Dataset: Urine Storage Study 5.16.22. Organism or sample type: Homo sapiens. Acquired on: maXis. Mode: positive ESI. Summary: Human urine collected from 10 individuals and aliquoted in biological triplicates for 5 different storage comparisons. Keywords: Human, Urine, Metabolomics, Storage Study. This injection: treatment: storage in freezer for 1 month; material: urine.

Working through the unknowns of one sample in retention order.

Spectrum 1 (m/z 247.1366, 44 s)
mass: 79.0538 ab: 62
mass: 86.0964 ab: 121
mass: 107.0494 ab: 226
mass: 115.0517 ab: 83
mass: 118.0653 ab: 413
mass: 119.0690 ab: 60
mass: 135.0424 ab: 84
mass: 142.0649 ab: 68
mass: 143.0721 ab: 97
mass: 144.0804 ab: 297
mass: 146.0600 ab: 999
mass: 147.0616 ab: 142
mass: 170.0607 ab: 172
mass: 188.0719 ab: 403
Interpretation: No confident formula. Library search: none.

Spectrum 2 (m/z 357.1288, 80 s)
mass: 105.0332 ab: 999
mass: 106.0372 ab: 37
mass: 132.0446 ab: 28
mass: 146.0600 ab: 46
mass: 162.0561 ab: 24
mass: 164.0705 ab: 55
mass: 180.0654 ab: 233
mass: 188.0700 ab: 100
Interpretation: Candidate ion formulas, none certain: C15H21N2O8+, score 0.54. Top candidate: [M+H]+ of C15H20N2O8. Under C15H21N2O8+: fragment formulas: 188.0700 C11H10NO2+, 180.0654 C9H10NO3+, 164.0705 C9H10NO2+, 146.0600 C9H8NO+, 105.0332 C7H5O+. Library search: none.

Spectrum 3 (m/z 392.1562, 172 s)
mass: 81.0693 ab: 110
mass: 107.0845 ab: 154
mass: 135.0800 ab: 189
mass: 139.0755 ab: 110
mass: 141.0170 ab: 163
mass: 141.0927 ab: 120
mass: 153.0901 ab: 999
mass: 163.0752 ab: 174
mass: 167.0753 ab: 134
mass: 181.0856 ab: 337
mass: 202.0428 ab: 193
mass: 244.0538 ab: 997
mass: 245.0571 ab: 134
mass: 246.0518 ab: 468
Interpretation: Ion C16H26NO10+, likely [M+NH4]+ of C16H22O10; structure open. This scan alone may not settle the call.
Peak formulas, by exact mass: 246.0518 = C13H10O5+•; 181.0856 = C10H13O3+; 163.0752 = C10H11O2+; 153.0901 = C9H13O2+; 141.0170 = C6H5O4+; 139.0755 = C8H11O2+; 135.0800 = C9H11O+; 107.0845 = C8H11+; 81.0693 = C6H9+

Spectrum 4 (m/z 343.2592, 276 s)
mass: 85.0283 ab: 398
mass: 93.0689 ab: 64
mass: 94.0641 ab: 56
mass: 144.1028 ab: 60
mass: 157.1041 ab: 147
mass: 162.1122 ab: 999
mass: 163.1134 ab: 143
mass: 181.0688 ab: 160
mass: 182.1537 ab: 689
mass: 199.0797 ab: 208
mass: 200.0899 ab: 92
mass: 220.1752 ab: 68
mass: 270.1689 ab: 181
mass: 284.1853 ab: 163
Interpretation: Best ion formula, uncertain: C18H35N2O4+.
Peak formulas, by exact mass: 284.1853 = C15H26NO4+ loss of C3H9N; 270.1689 = C14H24NO4+ loss of C4H11N; 182.1537 = C11H20NO+; 162.1122 = C7H16NO3+; 94.0641 = C6H8N+; 93.0689 = C7H9+; 85.0283 = C4H5O2+

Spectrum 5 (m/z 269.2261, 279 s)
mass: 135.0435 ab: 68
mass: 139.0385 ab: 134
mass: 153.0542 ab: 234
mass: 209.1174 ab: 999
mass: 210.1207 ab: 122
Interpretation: No confident formula. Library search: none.

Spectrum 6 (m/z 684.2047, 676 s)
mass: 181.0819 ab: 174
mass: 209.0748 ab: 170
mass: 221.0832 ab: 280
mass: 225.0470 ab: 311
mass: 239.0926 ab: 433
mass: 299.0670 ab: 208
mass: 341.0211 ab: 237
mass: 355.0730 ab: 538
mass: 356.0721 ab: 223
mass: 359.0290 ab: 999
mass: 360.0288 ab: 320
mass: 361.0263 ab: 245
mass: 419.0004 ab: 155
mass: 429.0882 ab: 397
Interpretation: Likely siloxane background ion.
